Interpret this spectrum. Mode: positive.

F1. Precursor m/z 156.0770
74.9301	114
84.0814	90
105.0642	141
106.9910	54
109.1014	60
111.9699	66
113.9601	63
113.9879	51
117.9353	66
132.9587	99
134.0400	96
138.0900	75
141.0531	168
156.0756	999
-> Ion formula probably C6H10N3O2+. A better scan would help confirm this. Eluted at 0.6 min.

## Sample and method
Species: Homo sapiens
Acquired on: maXis
Sample: material: feces; method: reverse phase C18, ESI positive, maXis II; clinical group: healthy; extract: methanol-water (1:1)
Title: twin study
Tags: fecal, NAFLD, twins
